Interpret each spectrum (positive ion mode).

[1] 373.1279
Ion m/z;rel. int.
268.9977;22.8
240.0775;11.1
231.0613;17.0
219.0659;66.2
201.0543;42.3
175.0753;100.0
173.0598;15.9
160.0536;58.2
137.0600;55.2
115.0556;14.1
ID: Likely formula C20H20O7 ([M+H]+, ion C20H21O7+). Estimated probability 0.77. RT = 11.3 min.
Annotated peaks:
- 115.0556 C9H7+
- 137.0600 C8H9O2+
- 173.0598 C11H9O2+
- 175.0753 C11H11O2+
- 201.0543 C12H9O3+
- 219.0659 C12H11O4+
- 240.0775 C15H12O3+•

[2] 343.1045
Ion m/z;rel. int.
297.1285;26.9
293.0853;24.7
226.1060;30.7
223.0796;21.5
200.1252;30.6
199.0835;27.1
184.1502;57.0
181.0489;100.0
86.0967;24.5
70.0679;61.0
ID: Low-mass fragments fit 86.0967 C5H12N+. Often a marker: 86.0967 (leucine or isoleucine immonium); isomers are possible. RT = 11.3 min

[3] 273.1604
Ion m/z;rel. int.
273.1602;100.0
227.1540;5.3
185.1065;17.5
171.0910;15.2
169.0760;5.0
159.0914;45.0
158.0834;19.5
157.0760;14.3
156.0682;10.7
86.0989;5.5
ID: Likely formula C16H20N2O2 ([M+H]+, ion C16H21N2O2+). Estimated probability 0.83. RT = 11.3 min.
Annotated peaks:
- 156.0682 C10H8N2+•
- 157.0760 C10H9N2+
- 158.0834 C10H10N2+•
- 159.0914 C10H11N2+
- 169.0760 C11H9N2+
- 171.0910 C11H11N2+
- 185.1065 C12H13N2+ loss of C4H8O2
- 227.1540 C15H19N2+ loss of CH2O2
- 273.1602 precursor

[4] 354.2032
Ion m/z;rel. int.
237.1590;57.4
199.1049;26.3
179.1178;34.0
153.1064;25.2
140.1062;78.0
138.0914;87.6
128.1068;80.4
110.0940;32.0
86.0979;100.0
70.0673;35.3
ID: Unknown. RT = 11.3 min

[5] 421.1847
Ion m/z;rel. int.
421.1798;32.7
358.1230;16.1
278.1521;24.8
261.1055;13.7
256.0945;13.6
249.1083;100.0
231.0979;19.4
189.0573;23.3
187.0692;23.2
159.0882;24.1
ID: Ion formula probably C22H29O8+. This ion alone may not settle the call. RT = 11.3 min

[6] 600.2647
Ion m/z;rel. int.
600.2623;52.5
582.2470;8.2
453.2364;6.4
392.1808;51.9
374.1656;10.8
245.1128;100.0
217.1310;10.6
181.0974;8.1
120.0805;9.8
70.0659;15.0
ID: Low-mass fragments fit 120.0805 C8H10N+, 70.0659 C4H8N+. RT = 11.3 min

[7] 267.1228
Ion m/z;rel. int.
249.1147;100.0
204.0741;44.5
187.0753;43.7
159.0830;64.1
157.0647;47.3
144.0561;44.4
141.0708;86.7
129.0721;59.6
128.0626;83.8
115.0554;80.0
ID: Composition C14H19O5+; not identified further. This ion alone may not settle the call. RT = 11.3 min

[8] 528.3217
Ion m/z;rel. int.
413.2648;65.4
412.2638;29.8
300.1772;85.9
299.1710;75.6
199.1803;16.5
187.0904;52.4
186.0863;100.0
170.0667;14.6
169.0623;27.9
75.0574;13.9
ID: Likely formula C24H42N6O7 ([M+H]+, ion C24H43N6O7+). The selected precursor is its M+1 isotope peak. Estimated probability 0.89. RT = 11.3 min

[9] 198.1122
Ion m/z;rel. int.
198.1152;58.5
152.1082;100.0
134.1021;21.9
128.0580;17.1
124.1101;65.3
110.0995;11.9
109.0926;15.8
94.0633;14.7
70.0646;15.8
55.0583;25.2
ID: Neutral losses: CH2O2 to 152.1082. Low-mass fragments fit 152.1082 C9H14NO+, 70.0646 C4H8N+. Often a marker: 70.0646 (proline immonium); isomers are possible. RT = 11.4 min

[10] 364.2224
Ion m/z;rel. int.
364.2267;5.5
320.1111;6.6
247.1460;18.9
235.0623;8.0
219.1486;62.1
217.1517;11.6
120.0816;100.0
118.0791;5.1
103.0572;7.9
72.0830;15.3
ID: Tentatively Val-Phe-Val, CC(C)C(N)C(=O)NC(Cc1ccccc1)C(=O)NC(C(=O)O)C(C)C or a related isomer (C19H29N3O4, [M+H]+). Likely class: Polypeptides. Estimated probability 0.52. RT = 11.3 min.
Annotated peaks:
- 120.0816 C8H10N+
- 219.1486 C13H19N2O+
- 247.1460 C14H19N2O2+
- 364.2267 precursor
Ranked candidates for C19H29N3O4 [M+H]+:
- Phe-Val-Val, CC(C)C(NC(=O)C(NC(=O)C(N)Cc1ccccc1)C(C)C)C(=O)O (0.30)
- Val-Phe-Val, CC(C)C(N)C(=O)NC(Cc1ccccc1)C(=O)NC(C(=O)O)C(C)C (0.05)
- none of these (0.65)

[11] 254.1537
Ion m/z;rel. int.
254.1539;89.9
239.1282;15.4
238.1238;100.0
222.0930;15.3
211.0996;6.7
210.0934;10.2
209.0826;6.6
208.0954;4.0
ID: Formula candidates: C17H20NO+ (41% of fragment height). The first would be C17H19NO as [M+H]+. RT = 11.3 min

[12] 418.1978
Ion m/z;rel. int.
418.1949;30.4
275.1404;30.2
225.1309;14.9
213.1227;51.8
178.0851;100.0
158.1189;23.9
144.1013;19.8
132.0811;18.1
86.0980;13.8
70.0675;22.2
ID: Low-mass fragments fit 158.1189 C8H16NO2+, 132.0811 C9H10N+. RT = 11.3 min

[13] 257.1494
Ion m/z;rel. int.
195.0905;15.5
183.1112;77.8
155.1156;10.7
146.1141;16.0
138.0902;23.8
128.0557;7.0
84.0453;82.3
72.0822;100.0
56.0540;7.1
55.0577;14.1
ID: Ion formula probably C12H21N2O4+. This ion alone may not settle the call. RT = 11.3 min

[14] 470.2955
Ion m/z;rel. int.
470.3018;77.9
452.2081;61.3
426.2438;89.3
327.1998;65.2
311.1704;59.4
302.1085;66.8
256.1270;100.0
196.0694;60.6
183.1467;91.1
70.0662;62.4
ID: Low-mass fragments fit 70.0662 C4H8N+. Often a marker: 70.0662 (proline immonium); isomers are possible. RT = 11.3 min

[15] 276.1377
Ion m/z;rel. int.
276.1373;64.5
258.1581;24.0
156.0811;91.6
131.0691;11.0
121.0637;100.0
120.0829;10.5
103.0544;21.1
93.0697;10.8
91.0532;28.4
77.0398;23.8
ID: Low-mass fragments fit 156.0811 C11H10N+, 103.0544 C8H7+, 93.0697 C7H9+, 77.0398 C6H5+. RT = 11.3 min

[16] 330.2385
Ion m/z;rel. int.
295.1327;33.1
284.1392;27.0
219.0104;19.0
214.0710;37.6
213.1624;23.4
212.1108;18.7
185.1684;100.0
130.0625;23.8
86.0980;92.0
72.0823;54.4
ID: Unassigned. RT = 11.3 min

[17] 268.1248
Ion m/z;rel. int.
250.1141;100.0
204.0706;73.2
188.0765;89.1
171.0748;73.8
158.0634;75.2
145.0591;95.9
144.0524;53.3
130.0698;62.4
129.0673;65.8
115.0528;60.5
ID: Neutral losses: H2O to 250.1141. RT = 11.3 min

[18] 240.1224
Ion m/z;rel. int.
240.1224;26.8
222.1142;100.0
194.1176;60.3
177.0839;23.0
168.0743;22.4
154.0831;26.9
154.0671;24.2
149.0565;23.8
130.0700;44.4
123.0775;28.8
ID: Ion formula probably C12H18NO4+. Some main peaks are unassigned, so the spectrum may be mixed. RT = 11.3 min

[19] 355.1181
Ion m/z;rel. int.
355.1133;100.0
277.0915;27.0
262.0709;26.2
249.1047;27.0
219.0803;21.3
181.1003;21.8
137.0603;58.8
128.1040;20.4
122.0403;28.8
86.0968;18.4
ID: Low-mass fragments fit 86.0968 C5H12N+. Often a marker: 86.0968 (leucine or isoleucine immonium); isomers are possible. RT = 11.3 min

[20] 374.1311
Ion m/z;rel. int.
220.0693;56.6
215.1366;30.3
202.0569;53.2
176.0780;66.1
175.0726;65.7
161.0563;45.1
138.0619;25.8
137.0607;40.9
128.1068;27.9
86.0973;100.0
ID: Low-mass fragments fit 86.0973 C5H12N+. Often a marker: 86.0973 (leucine or isoleucine immonium); isomers are possible. RT = 11.3 min

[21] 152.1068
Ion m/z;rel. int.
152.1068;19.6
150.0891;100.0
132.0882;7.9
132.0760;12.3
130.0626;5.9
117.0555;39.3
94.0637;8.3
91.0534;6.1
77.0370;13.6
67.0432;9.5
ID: Ion formula probably C9H14NO+. Some main peaks are unassigned, so the spectrum may be mixed. RT = 11.4 min

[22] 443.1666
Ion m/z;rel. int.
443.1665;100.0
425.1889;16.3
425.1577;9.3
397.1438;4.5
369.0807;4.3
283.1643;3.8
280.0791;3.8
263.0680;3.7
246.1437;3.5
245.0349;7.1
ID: Ion formula probably C22H28NaO8+. This ion alone may not settle the call. RT = 11.3 min

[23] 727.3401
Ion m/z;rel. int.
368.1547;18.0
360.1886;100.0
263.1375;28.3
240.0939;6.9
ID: Ion formula probably C34H47N8O10+. This ion alone may not settle the call. Estimated probability 0.58. RT = 11.2 min.
Annotated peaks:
- 240.0939 C5H14N5O6+

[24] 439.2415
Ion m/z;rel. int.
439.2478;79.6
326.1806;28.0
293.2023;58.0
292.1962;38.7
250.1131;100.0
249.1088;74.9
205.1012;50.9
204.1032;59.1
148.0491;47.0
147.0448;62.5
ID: Composition C25H32N3O4+; not identified further. The selected precursor is its M+1 isotope peak. Estimated probability 0.95. RT = 11.3 min

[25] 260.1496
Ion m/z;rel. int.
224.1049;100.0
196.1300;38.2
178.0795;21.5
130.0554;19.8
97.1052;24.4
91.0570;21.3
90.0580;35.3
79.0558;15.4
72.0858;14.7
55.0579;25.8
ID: Ion formula probably C12H22NO5+. Some main peaks are unassigned, so the spectrum may be mixed. RT = 11.3 min

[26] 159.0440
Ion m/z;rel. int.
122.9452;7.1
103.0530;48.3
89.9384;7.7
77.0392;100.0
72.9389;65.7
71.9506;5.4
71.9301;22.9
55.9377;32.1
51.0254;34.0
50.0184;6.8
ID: Ion formula probably C10H7O2+. Some main peaks are unassigned, so the spectrum may be mixed. RT = 11.3 min

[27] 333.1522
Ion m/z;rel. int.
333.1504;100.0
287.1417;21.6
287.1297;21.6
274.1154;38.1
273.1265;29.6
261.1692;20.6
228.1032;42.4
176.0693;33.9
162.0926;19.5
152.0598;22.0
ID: No annotation. RT = 11.3 min

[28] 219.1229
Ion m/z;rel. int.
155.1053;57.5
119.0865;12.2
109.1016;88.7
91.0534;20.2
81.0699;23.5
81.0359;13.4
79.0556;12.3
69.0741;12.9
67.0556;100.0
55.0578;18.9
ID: Composition C10H19O5+; not identified further. This ion alone may not settle the call. RT = 11.4 min

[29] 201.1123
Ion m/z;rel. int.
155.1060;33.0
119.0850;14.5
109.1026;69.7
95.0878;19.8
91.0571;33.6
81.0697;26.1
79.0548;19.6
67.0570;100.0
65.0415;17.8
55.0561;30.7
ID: Ion formula probably C10H17O4+. This scan alone may not settle the call. Some main peaks are unassigned, so the spectrum may be mixed. RT = 11.4 min

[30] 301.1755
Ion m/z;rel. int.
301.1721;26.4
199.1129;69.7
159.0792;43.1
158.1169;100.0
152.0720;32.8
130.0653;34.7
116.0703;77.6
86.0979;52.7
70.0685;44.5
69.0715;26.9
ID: Composition C14H25N2O5+; not identified further. This scan alone may not settle the call. RT = 11.4 min

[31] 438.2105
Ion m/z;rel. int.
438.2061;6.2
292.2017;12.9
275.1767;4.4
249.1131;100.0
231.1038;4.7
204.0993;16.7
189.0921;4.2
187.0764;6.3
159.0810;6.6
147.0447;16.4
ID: [M+NH4]+ of C22H28O8, probably Lyoniresinol, COc1cc(C2c3c(cc(OC)c(O)c3OC)CC(CO)C2CO)cc(OC)c1O. Estimated probability 0.75. RT = 11.3 min.
Annotated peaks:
- 147.0447 C9H7O2+
- 159.0810 C11H11O+
- 187.0764 C12H11O2+
- 189.0921 C12H13O2+
- 231.1038 C14H15O3+
- 249.1131 C14H17O4+
Ranked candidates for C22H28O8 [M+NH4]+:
- Lyoniresinol, COc1cc(C2c3c(cc(OC)c(O)c3OC)CC(CO)C2CO)cc(OC)c1O (0.75)
- none of these (0.25)

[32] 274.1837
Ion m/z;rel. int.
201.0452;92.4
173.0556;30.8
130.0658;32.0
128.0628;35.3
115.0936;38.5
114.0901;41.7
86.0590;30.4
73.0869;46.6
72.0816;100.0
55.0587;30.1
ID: Low-mass fragments fit 72.0816 C4H10N+. RT = 11.4 min

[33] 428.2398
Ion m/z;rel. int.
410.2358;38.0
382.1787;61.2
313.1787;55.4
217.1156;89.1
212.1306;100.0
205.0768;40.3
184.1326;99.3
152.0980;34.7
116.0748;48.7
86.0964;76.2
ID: Ion formula probably C20H34N3O7+. Estimated probability 0.57. RT = 11.3 min.
Annotated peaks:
- 86.0964 C5H12N+
- 184.1326 C10H18NO2+
- 205.0768 C14H9N2+
- 212.1306 C14H16N2+•
Ranked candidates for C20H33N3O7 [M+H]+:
- CCCC(O)CC(=O)N1CCCC1C(=O)NC(C(=O)N1CCCC1C(=O)O)C(C)O (in silico) (0.11)
- none of these (0.89)

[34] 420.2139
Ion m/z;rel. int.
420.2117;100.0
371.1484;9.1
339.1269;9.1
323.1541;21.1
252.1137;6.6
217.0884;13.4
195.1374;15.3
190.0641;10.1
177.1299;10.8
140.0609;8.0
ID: No annotation. RT = 11.3 min

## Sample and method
Source given for the study: vinegar
MS platform: Agilent 5977B,  TripleTOF5600
Sample: material: commercial vinegar
Project: Comprehensive Metabolomic Comparison of Five Cereal Vinegars Using Non-Targeted and Chemical Isotope Labeling LC-MS Analysis
MassIVE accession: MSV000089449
